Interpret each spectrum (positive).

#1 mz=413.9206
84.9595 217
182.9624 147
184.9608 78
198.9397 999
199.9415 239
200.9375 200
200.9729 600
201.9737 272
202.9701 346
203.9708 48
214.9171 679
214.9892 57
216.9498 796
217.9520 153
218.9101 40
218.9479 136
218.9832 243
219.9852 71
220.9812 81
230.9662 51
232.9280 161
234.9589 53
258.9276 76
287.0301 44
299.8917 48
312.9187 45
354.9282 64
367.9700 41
Reads as inorganic or metal-containing ion. (p = 0.80). Eluted at 1.0 min.

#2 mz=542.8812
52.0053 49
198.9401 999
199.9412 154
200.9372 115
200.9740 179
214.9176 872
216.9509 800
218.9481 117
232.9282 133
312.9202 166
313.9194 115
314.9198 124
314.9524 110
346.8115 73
Reads as inorganic or metal-containing ion. (p = 0.65). Eluted at 1.0 min.

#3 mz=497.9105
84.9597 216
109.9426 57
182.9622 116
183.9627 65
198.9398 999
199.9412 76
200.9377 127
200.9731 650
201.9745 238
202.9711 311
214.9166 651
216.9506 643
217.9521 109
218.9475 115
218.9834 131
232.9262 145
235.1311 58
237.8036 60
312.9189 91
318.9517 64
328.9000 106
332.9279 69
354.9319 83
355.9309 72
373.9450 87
Reads as inorganic or metal-containing ion. (p = 0.65). Eluted at 0.9 min.

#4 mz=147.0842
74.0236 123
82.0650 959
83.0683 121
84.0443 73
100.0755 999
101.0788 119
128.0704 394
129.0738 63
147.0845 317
C6H12NO3+; most likely C6H11NO3 as [M+H]+. No structure assigned. Class: Carboxylic acids and derivatives. The selected precursor is its M+1 isotope peak. (p = 0.91). Eluted at 1.2 min.

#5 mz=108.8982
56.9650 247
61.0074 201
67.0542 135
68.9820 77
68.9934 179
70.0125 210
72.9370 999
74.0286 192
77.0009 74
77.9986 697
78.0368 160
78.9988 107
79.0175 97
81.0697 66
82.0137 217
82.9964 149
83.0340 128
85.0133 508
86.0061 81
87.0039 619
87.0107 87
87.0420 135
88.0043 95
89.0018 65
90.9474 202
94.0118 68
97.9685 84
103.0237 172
No confident match or formula. Eluted at 0.8 min.

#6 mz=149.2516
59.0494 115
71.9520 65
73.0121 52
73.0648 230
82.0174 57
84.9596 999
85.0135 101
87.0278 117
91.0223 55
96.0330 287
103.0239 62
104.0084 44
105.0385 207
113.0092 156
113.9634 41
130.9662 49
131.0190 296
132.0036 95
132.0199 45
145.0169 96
Unknown. Eluted at 0.9 min.

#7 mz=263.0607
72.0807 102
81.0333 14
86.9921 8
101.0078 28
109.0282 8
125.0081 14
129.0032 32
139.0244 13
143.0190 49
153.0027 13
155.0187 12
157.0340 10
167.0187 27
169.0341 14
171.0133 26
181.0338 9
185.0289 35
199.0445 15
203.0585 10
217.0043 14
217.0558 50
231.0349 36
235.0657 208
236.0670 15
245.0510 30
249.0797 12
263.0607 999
Precursor loses H2O to 245.0510, CO to 235.0657, CH4O to 231.0349, CH2O2 to 217.0558. Eluted at 1.2 min.

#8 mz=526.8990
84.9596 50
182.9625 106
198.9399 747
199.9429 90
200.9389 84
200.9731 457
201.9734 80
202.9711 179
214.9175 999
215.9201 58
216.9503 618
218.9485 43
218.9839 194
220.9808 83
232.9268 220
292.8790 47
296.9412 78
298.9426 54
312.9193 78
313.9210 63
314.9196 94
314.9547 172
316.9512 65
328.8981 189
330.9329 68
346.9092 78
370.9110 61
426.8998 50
Reads as inorganic or metal-containing ion. (p = 0.80). Eluted at 1.0 min.

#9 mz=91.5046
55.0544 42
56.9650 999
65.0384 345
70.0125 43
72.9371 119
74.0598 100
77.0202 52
Unassigned. Eluted at 0.1 min.

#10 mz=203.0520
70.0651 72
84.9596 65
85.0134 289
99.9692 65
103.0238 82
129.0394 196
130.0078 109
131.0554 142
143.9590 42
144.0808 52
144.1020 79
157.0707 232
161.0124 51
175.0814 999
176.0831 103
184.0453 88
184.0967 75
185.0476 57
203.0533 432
Unknown. Eluted at 1.2 min.

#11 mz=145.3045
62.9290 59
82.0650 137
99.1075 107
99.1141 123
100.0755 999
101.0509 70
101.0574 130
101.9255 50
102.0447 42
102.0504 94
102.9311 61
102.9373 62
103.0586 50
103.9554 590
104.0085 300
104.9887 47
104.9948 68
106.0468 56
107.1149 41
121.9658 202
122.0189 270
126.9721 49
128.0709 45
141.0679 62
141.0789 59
Not annotated. Eluted at 0.3 min.

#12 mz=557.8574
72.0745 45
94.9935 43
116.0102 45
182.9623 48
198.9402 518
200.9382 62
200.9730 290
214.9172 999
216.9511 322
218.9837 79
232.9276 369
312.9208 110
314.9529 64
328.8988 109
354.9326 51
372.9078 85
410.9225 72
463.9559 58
Reads as inorganic or metal-containing ion. (p = 0.65). Eluted at 1.0 min.

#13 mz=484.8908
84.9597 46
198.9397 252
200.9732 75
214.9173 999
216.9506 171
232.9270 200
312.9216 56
Reads as inorganic or metal-containing ion. (p = 0.65). Eluted at 1.1 min.

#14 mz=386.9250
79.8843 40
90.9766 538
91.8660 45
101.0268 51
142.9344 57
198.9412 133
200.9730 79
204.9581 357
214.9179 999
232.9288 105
Reads as inorganic or metal-containing ion. (p = 0.80). Eluted at 1.1 min.

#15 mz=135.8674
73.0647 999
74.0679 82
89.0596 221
No annotation. Eluted at 0.2 min.

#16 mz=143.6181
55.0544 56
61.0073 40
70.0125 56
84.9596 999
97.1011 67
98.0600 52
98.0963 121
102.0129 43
Unassigned. Eluted at 0.8 min.

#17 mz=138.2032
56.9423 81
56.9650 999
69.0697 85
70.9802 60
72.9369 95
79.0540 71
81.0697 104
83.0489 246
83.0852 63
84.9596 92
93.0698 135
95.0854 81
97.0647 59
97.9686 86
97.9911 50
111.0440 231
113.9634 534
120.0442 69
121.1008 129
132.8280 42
No annotation. Eluted at 0.2 min.

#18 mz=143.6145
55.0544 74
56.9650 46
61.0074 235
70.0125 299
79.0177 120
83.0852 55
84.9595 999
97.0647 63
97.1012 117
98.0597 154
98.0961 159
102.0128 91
Unknown. Eluted at 0.8 min.

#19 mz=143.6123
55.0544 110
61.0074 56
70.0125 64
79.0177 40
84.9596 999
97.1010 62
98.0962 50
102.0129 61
Not annotated. Eluted at 0.2 min.

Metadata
The study covers: Aspergillaceae sp., Meruliaceae sp.
MS platform: Q Exactive Plus
Study design: Thirty wood species were naturally inoculated, wetted and held at high humidity to study microbial growth. Ethanol swab extracts of the microbial growth (SE) and methanol/water extracts of unwetted wood shavings (WS) were analysed by LC-MS/MS to relate wood chemistry to microbial growth.
Sample: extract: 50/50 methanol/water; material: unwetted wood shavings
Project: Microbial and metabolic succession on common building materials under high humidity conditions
